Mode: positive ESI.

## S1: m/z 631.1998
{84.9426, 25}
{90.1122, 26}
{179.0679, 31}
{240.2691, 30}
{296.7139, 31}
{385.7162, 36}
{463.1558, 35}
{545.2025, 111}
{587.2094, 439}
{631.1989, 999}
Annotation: Best ion formula, uncertain: C29H36NaO14+. tR 4.9 min.
Peaks: 631.1989 precursor; 587.2094 C28H36NaO12+ (loss of CO2); 545.2025 C28H33O11+ (loss of CH3NaO3); 463.1558 C21H28NaO10+; 179.0679 C8H12NaO3+

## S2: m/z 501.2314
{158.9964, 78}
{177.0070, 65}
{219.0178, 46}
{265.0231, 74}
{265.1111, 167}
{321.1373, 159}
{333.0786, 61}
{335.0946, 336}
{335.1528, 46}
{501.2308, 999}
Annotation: Best ion formula, uncertain: C22H38NaO11+. A better scan would help confirm this. tR 5.1 min.

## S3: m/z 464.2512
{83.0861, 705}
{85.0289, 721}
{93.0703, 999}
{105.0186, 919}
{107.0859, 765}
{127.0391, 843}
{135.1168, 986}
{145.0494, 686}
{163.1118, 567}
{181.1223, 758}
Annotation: [M+NH4]+ of C21H34O10; probably CC1(C)C2CC=C(COC3OC(COC4OCC(O)(CO)C4O)C(O)C(O)C3O)C1C2 or a near isomer. A better scan would help confirm this. tR 5.1 min.
Peaks: 181.1223 C11H17O2+; 163.1118 C11H15O+; 145.0494 C6H9O4+; 135.1168 C10H15+; 127.0391 C6H7O3+; 107.0859 C8H11+; 105.0186 C3H5O4+; 93.0703 C7H9+; 85.0289 C4H5O2+; 83.0861 C6H11+
Ranked candidates for C21H34O10 [M+NH4]+: 0.06 CC1(C)C2CC=C(COC3OC(COC4OC(CO)C(O)C4O)C(O)C(O)C3O)C1C2; 0.06 CC1(C)C2CC=C(COC3OC(COC4OCC(O)(CO)C4O)C(O)C(O)C3O)C1C2; 0.06 CC1(C)C2C=C(COC3OC(COC4OCC(O)(CO)C4O)C(O)C(O)C3O)CC1C2; 0.04 CC1(C)C2CC=C(COC3OC(COC4OCC(O)C(O)C4O)C(O)C(O)C3O)C1C2; 0.78 none of these

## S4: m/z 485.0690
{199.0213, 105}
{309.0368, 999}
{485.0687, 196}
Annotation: [M+Na]+ of C21H18O12; a weak lead is Kaempferol 3-glucuronide, O=C(O)C1OC(Oc2c(-c3ccc(O)cc3)oc3cc(O)cc(O)c3c2=O)C(O)C(O)C1O or something close to it. Likely class: Flavonoids. tR 4.9 min.
Peaks: 485.0687 precursor; 309.0368 C15H10NaO6+; 199.0213 C6H8NaO6+

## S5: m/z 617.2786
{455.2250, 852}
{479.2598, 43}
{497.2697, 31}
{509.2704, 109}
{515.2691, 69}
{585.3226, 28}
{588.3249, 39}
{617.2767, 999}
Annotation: Likely formula C27H46O14 ([M+Na]+, ion C27H46NaO14+). A better scan would help confirm this. tR 4.8 min.
Peaks: 617.2767 precursor; 515.2691 C22H43O13+; 509.2704 C25H42NaO9+; 455.2250 C21H36NaO9+

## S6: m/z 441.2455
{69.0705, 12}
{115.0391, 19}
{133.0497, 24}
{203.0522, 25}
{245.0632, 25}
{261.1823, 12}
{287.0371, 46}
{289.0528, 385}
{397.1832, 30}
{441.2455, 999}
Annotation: Best ion formula, uncertain: C21H38NaO8+. A better scan would help confirm this. tR 5.2 min.

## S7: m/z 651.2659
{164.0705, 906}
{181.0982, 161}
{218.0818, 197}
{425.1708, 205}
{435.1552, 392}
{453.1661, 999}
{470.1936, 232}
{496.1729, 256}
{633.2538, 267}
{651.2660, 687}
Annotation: Likely formula C33H38N4O10 ([M+H]+, ion C33H39N4O10+). tR 4.7 min.
Peaks: 651.2660 precursor; 633.2538 C33H37N4O9+ (loss of H2O); 496.1729 C25H26N3O8+; 470.1936 C24H28N3O7+; 453.1661 C24H25N2O7+; 435.1552 C24H23N2O6+; 425.1708 C23H25N2O6+; 218.0818 C12H12NO3+; 181.0982 C9H13N2O2+; 164.0705 C9H10NO2+

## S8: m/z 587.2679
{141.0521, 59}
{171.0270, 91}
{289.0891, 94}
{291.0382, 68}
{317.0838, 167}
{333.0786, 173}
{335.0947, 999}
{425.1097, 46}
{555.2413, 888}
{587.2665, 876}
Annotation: Best ion formula, uncertain: C26H44NaO13+. tR 5.0 min.
Peaks: 587.2665 precursor; 555.2413 C25H40NaO12+ (loss of CH4O); 335.0947 C11H20NaO10+; 333.0786 C11H18NaO10+; 317.0838 C11H18NaO9+; 289.0891 C10H18NaO8+; 171.0270 C5H8NaO5+; 141.0521 C5H10NaO3+

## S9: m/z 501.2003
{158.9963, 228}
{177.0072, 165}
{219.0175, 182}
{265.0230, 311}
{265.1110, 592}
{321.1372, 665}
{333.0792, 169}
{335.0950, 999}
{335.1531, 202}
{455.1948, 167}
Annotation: Mass differences fit CH2O2 to 455.1948, C6H12O6 to 321.1372. tR 5.1 min.

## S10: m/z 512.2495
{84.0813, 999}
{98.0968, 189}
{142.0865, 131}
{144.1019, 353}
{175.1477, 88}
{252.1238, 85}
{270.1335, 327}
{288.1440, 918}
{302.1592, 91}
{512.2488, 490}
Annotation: Best ion formula, uncertain: C25H38NO10+. tR 4.9 min.
Peaks: 512.2488 precursor; 302.1592 C14H24NO6+; 288.1440 C13H22NO6+; 270.1335 C13H20NO5+; 252.1238 C13H18NO4+; 175.1477 C13H19+; 144.1019 C7H14NO2+; 142.0865 C7H12NO2+; 98.0968 C6H12N+; 84.0813 C5H10N+

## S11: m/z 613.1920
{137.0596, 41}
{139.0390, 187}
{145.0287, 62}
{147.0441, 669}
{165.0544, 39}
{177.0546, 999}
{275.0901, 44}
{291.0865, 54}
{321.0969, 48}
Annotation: Best ion formula, uncertain: C31H33O13+. tR 5.0 min.
Peaks: 321.0969 C16H17O7+; 291.0865 C15H15O6+; 177.0546 C10H9O3+; 147.0441 C9H7O2+; 145.0287 C9H5O2+; 139.0390 C7H7O3+; 137.0596 C8H9O2+
Ranked candidates for C31H32O13 [M+H]+: 0.11 COc1cc(C=CC(=O)OCC2OC(Oc3cc(O)cc(O)c3C(=O)CCc3ccc(O)cc3)C(O)C(O)C2O)ccc1O; 0.05 COc1cc(C=CC(=O)OCC2OC(Oc3cc(O)c(C(=O)CCc4ccc(O)cc4)c(O)c3)C(O)C(O)C2O)ccc1O; 0.84 none of these

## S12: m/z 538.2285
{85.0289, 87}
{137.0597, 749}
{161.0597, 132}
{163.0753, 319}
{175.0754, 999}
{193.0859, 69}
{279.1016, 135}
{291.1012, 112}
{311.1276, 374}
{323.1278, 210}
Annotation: [M+NH4]+ of C26H32O11; a weak lead is COc1cc(C2Oc3c(OC)cc(C=CCO)cc3C2COC2OC(CO)C(O)C(O)C2O)ccc1O or something close to it. Likely class: 2-arylbenzofuran flavonoids. tR 4.7 min.
Peaks: 311.1276 C19H19O4+; 291.1012 C19H15O3+; 279.1016 C18H15O3+; 193.0859 C11H13O3+; 175.0754 C11H11O2+; 163.0753 C10H11O2+; 161.0597 C10H9O2+; 137.0597 C8H9O2+; 85.0289 C4H5O2+
Ranked candidates for C26H32O11 [M+NH4]+: 0.30 Dehydrodiconiferyl alcohol 4-O-beta-D-glucopyranoside, COc1cc(C2Oc3c(OC)cc(C=CCO)cc3C2CO)ccc1OC1OC(CO)C(O)C(O)C1O; 0.05 COc1cc(C2Oc3c(OC)cc(C=CCO)cc3C2COC2OC(CO)C(O)C(O)C2O)ccc1O; 0.05 COc1cc(C2Oc3c(OC)cc(C=CCOC4OC(CO)C(O)C(O)C4O)cc3C2CO)ccc1O; 0.60 none of these

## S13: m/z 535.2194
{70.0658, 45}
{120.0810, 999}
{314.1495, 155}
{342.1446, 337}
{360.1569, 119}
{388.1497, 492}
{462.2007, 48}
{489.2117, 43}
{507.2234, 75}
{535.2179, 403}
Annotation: Best ion formula, uncertain: C28H31N4O7+. tR 5.1 min.
Peaks: 535.2179 precursor; 507.2234 C27H31N4O6+ (loss of CO); 489.2117 C27H29N4O5+ (loss of CH2O2); 462.2007 C26H28N3O5+ (loss of C2H3NO2); 388.1497 C19H22N3O6+; 342.1446 C18H20N3O4+; 314.1495 C17H20N3O3+; 120.0810 C8H10N+; 70.0658 C4H8N+

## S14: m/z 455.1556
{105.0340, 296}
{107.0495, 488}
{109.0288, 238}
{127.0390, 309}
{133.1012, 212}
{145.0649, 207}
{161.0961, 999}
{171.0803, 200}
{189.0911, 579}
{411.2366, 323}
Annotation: Best ion formula, uncertain: C21H27O11+. tR 5.4 min.
Peaks: 189.0911 C12H13O2+; 171.0803 C12H11O+; 161.0961 C11H13O+; 145.0649 C10H9O+; 133.1012 C10H13+; 127.0390 C6H7O3+; 109.0288 C6H5O2+; 107.0495 C7H7O+; 105.0340 C7H5O+

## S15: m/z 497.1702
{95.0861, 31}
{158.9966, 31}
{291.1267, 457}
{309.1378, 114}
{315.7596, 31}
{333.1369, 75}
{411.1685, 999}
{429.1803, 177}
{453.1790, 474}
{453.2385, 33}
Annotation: Reads as nickel adduct ion (NiC18H37N3O7S+). tR 5.3 min.

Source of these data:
Organism or sample type: Microsorum musifolium
Instrument: Orbitrap Fusion
Setting: botanical garden, adult live plants
Material: leaf
Data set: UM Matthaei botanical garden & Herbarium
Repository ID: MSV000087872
